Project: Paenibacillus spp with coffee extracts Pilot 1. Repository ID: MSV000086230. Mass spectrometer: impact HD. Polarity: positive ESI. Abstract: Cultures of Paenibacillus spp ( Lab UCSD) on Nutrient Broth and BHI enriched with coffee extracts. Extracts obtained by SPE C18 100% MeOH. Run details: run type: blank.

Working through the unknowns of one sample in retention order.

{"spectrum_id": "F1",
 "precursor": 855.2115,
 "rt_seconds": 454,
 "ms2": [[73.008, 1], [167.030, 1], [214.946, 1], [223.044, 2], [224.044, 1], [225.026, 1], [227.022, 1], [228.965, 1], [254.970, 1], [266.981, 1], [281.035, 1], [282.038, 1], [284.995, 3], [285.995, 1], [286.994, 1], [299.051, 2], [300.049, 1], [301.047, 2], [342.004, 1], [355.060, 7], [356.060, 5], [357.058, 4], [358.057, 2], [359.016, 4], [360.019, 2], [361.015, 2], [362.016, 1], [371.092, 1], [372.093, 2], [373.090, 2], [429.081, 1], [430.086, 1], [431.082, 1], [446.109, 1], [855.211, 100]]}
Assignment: Best ion formula, uncertain: C42H40NaO18+. This scan alone may not settle the call. Estimated probability 0.82.

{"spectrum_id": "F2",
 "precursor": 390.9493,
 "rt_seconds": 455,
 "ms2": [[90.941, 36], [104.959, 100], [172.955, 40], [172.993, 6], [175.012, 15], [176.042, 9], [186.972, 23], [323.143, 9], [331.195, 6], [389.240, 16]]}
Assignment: Reads as inorganic or metal-containing ion. Estimated probability 0.80.

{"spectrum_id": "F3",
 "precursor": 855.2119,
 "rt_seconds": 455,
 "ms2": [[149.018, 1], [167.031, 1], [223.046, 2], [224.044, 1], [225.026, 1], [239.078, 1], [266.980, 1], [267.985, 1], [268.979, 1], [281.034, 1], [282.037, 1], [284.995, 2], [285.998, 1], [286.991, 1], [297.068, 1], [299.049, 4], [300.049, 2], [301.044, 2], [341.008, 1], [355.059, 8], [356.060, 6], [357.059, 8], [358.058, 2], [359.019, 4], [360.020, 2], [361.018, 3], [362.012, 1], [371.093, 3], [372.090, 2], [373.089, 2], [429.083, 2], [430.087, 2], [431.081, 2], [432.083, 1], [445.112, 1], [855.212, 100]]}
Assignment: Best ion formula, uncertain: C42H40NaO18+. This scan alone may not settle the call. Estimated probability 0.85.

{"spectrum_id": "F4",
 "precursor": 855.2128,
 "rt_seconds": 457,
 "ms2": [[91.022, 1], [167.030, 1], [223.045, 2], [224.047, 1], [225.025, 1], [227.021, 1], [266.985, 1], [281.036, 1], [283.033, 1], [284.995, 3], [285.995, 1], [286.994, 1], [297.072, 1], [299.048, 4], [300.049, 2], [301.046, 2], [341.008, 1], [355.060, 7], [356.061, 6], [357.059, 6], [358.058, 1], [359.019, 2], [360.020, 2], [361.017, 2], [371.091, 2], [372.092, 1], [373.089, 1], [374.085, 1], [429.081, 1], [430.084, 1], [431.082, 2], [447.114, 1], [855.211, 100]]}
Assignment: Best ion formula, uncertain: C42H40NaO18+. This scan alone may not settle the call. Estimated probability 0.84.

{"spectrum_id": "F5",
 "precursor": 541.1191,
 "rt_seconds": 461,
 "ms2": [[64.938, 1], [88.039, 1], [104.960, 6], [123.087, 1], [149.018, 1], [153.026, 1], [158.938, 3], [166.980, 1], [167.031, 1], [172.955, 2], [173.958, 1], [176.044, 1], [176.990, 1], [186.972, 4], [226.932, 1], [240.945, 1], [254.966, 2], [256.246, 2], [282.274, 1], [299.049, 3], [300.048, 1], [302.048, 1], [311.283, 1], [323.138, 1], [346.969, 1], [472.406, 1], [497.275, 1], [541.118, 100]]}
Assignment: Reads as inorganic or metal-containing ion. This scan alone may not settle the call. Estimated probability 0.78.

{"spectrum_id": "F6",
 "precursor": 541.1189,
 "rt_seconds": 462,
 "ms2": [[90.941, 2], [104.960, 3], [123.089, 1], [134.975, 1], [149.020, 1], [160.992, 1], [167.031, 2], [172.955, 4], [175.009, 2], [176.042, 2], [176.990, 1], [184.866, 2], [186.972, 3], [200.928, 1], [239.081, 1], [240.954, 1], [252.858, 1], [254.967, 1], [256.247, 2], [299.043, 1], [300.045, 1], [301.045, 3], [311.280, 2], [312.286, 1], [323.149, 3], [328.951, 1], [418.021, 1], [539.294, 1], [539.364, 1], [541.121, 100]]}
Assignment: Reads as inorganic or metal-containing ion. This scan alone may not settle the call. Estimated probability 0.78.

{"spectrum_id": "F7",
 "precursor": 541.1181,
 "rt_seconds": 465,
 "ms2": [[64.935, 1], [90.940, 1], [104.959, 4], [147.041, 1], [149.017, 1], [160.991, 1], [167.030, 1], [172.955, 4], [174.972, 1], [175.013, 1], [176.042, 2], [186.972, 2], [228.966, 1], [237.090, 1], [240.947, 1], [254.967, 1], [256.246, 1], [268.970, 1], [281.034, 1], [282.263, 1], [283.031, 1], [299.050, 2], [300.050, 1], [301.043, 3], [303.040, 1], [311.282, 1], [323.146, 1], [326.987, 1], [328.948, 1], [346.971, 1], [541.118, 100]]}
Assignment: Reads as inorganic or metal-containing ion. This scan alone may not settle the call. Estimated probability 0.78.

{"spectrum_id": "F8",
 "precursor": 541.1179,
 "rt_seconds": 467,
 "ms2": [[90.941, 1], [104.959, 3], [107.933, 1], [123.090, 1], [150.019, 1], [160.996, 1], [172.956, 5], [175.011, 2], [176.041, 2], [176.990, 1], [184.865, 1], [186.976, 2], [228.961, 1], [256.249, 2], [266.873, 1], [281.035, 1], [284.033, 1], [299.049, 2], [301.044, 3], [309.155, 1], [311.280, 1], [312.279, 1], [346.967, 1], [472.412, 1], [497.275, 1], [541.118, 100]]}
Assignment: Reads as inorganic or metal-containing ion. This scan alone may not settle the call. Estimated probability 0.78.

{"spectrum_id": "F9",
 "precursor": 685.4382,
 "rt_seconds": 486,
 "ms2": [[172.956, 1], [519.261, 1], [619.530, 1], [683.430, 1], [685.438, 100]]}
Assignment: Best ion formula, uncertain: C42H63NaO4P+. This ion alone may not settle the call.

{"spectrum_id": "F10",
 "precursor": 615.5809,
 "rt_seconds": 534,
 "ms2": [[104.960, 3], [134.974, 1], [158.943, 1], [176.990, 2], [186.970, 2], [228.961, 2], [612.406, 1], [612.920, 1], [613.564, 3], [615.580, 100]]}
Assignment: Reads as inorganic or metal-containing ion. Estimated probability 0.65.

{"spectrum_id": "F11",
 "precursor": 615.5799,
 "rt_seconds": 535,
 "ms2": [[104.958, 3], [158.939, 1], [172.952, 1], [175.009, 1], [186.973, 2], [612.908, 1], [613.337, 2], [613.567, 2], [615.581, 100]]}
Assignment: Reads as inorganic or metal-containing ion. Estimated probability 0.80.

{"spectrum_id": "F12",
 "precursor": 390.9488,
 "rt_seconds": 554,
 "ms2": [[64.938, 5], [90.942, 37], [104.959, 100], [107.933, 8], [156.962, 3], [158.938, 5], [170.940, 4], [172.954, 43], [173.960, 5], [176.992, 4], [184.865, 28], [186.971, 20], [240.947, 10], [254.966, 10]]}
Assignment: Reads as inorganic or metal-containing ion. Estimated probability 0.80.

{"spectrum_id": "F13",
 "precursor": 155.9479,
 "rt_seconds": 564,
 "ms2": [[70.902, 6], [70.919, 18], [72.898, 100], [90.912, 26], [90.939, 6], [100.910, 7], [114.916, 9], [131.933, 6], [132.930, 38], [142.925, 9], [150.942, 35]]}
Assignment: Reads as inorganic or metal-containing ion. Estimated probability 0.80.

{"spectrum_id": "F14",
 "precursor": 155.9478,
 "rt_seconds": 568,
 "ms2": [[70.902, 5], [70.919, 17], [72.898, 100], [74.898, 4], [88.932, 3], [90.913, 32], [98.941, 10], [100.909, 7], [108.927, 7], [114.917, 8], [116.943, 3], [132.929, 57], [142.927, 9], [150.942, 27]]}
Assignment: Reads as inorganic or metal-containing ion. Estimated probability 0.80.

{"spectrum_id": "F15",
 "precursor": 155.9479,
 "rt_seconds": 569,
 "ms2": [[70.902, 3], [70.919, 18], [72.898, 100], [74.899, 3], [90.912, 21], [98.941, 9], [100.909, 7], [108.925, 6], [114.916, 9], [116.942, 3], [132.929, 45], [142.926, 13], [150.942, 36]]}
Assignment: Reads as inorganic or metal-containing ion. Estimated probability 0.80.

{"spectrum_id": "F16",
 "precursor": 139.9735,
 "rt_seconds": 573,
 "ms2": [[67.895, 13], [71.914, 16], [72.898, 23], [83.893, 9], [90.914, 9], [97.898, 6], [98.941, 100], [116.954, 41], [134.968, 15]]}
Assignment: Reads as inorganic or metal-containing ion. Estimated probability 0.80.
